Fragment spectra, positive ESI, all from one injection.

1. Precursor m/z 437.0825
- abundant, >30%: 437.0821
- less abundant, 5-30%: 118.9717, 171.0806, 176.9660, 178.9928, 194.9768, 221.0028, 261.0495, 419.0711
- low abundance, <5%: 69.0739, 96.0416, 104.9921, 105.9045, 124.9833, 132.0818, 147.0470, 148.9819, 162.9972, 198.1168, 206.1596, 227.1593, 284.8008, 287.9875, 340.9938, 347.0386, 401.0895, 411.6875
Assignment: Best ion formula, uncertain: C19H21N2O6S2+. This ion alone may not settle the call. Collision energy 15.

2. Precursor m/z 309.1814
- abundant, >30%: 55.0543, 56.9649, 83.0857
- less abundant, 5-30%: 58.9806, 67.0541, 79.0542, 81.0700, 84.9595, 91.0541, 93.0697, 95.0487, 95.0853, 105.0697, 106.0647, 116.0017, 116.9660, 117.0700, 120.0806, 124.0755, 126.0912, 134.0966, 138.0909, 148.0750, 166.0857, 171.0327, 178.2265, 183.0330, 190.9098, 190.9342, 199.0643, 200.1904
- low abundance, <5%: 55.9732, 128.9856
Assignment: Likely formula C16H24N2O4 ([M+H]+, ion C16H25N2O4+). Collision energy 60.
Assigned peaks: 55.0543 = C4H7+; 67.0541 = C5H7+; 79.0542 = C6H7+; 81.0700 = C6H9+; 83.0857 = C6H11+; 91.0541 = C7H7+; 93.0697 = C7H9+; 95.0487 = C6H7O+; 95.0853 = C7H11+; 105.0697 = C8H9+; 106.0647 = C7H8N+; 117.0700 = C9H9+; 120.0806 = C8H10N+; 124.0755 = C7H10NO+; 126.0912 = C7H12NO+; 134.0966 = C9H12N+; 138.0909 = C8H12NO+; 148.0750 = C9H10NO+; 166.0857 = C9H12NO2+
Chance of each structure for C16H24N2O4 [M+H]+: C=CCC(CC=C)(C(=O)O)C(=O)NC(=O)NC1CCCCC1 0.15; something else 0.85

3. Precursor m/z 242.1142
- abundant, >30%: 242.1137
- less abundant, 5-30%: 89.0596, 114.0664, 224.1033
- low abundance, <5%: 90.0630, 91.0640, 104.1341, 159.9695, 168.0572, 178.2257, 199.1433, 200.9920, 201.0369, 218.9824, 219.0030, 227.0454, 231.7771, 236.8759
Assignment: Precursor loses H2O to 224.1033. Ranked ion formulas (unconfirmed): C10H16N3O4+ (31% of fragment height). Top candidate: [M+H]+ of C10H15N3O4. If C10H16N3O4+: fragments: 224.1033 C10H14N3O3+, 114.0664 C4H8N3O+, 89.0596 C4H9O2+. Collision energy 20.

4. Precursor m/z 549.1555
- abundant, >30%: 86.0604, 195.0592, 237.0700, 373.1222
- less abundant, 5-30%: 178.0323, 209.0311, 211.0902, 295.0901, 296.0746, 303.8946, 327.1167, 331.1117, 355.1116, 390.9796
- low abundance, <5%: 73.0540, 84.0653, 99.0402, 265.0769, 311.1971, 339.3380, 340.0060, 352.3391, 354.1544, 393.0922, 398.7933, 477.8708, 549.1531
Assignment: By mass alone: 86.0604 C4H8NO+. Collision energy 25.

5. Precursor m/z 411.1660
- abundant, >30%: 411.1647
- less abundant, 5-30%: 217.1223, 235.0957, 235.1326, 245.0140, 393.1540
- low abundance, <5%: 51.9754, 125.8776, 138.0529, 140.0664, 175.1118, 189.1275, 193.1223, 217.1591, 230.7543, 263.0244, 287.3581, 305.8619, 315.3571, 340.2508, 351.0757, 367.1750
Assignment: Best ion formula, uncertain: C20H27O9+. A better scan would help confirm this. Collision energy 15.
Assigned peaks: 175.1118 = C12H15O+; 189.1275 = C13H17O+; 193.1223 = C12H17O2+; 217.1223 = C14H17O2+; 217.1591 = C15H21O+; 235.1326 = C14H19O3+; 367.1750 = C19H27O7+ (loss of CO2); 393.1540 = C20H25O8+ (loss of H2O); 411.1647 = precursor

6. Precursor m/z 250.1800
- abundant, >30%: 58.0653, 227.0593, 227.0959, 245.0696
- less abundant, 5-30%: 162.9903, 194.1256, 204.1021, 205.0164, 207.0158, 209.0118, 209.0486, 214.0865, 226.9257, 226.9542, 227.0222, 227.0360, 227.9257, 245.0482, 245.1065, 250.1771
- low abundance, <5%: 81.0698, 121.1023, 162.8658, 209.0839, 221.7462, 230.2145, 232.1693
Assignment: Best ion formula, uncertain: C15H24NO2+. A better scan would help confirm this. Much of the strong signal is not assigned to this ion. Collision energy 20.

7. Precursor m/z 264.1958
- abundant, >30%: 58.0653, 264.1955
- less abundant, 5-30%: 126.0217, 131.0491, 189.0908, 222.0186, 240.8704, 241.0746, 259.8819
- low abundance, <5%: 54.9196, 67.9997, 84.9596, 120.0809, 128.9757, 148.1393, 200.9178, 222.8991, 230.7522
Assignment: Likely formula C16H25NO2 ([M+H]+, ion C16H26NO2+). Collision energy 15.
Assigned peaks: 58.0653 = C3H8N+; 120.0809 = C8H10N+; 131.0491 = C9H7O+; 264.1955 = precursor

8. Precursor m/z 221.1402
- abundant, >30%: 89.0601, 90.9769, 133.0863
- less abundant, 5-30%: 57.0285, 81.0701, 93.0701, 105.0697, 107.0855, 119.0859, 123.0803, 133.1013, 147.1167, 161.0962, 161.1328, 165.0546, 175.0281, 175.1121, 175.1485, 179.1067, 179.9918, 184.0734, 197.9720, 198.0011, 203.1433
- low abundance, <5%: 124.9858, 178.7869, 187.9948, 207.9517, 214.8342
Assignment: By mass alone: 161.1328 C12H17+, 147.1167 C11H15+, 133.0863 C6H13O3+, 89.0601 C4H9O2+. Collision energy 20.

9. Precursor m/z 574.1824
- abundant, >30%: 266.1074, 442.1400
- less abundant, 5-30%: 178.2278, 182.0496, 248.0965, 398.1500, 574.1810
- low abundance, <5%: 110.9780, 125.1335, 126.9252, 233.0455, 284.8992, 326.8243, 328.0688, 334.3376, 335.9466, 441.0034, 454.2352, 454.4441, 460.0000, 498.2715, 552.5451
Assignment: Likely formula C22H31N5O11S ([M+H]+, ion C22H32N5O11S+). Collision energy 25.
Assigned peaks: 182.0496 = C6H8N5S+; 266.1074 = C11H16N5OS+; 398.1500 = C16H24N5O5S+; 442.1400 = C17H24N5O7S+; 574.1810 = precursor

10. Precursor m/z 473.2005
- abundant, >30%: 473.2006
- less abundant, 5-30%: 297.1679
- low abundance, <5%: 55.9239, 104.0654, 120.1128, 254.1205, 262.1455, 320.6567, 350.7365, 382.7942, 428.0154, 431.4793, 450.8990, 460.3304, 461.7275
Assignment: Best ion formula, uncertain: C20H34NaO11+. A better scan would help confirm this. Collision energy 10.
Assigned peaks: 297.1679 = C14H26NaO5+; 473.2006 = precursor

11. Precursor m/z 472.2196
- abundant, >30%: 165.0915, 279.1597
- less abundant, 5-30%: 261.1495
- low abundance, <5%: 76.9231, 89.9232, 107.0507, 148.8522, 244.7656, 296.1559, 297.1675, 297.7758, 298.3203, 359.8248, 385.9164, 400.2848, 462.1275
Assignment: [M+NH4]+ of C22H30O10; probably alpha-CEHC glucuronide, Cc1c(C)c2c(c(C)c1OC1OC(C(=O)O)C(O)C(O)C1O)CCC(C)(CCC(=O)O)O2 or a near isomer. Likely class: Organooxygen compounds. A better scan would help confirm this. Collision energy 15.
Assigned peaks: 165.0915 = C10H13O2+; 261.1495 = C16H21O3+; 279.1597 = C16H23O4+
Chance of each structure for C22H30O10 [M+NH4]+: alpha-CEHC glucuronide, Cc1c(C)c2c(c(C)c1OC1OC(C(=O)O)C(O)C(O)C1O)CCC(C)(CCC(=O)O)O2 0.33; something else 0.67

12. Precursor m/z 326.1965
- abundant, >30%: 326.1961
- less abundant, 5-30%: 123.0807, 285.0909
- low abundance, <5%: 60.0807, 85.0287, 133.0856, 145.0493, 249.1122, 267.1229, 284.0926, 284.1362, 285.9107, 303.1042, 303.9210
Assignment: By mass alone: 123.0807 C8H11O+, 85.0287 C4H5O2+, 60.0807 C3H10N+. Collision energy 15.

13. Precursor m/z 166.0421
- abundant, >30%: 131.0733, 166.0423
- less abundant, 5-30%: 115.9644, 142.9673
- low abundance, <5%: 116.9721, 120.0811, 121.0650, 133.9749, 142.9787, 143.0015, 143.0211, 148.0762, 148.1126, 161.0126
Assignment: Best ion formula, uncertain: C9H9ClN+. Collision energy 20.
Assigned peaks: 131.0733 = C9H9N+•; 166.0423 = precursor

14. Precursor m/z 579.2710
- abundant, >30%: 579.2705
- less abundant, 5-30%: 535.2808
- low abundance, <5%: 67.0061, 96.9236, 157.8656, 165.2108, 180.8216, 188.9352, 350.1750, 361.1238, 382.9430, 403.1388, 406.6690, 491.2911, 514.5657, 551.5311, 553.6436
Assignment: Ion formula C32H39N2O8+; adduct and structure open. This ion alone may not settle the call. Collision energy 15.

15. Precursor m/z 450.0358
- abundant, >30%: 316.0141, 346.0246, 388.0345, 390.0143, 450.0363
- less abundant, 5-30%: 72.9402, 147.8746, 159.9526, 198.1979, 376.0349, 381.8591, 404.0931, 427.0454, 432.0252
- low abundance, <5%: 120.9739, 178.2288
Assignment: Precursor loses H2O to 432.0252, C2H4O2 to 390.0143, C2H2O3 to 376.0349. Ranked ion formulas (unconfirmed): C20H14NNaO8P+ (71% of fragment height); C21H14ClNNaO7+ (71% of fragment height). Top candidate: [M+Na]+ of C20H14NO8P. If C20H14NNaO8P+: fragment formulas: 432.0252 C20H12NNaO7P+, 390.0143 C18H10NNaO6P+, 388.0345 C19H12NNaO5P+, 376.0349 C18H12NNaO5P+, 346.0246 C17H10NNaO4P+. Collision energy 10.

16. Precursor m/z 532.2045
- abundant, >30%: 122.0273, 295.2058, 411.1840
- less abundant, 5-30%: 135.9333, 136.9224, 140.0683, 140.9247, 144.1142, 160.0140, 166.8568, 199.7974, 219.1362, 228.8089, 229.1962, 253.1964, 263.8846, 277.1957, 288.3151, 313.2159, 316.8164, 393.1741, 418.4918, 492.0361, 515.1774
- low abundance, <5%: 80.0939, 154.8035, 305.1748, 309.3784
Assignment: Best ion formula, uncertain: C24H38NO8S2+. Collision energy 25.
Assigned peaks: 122.0273 = C3H8NO2S+; 229.1962 = C17H25+; 253.1964 = C19H25+; 277.1957 = C21H25+; 295.2058 = C21H27O+; 305.1748 = C18H25O4+; 313.2159 = C21H29O2+; 393.1741 = C21H29O5S+; 411.1840 = C21H31O6S+; 515.1774 = C24H35O8S2+ (loss of NH3)

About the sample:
Organism listed for the study: Homo sapiens
Study: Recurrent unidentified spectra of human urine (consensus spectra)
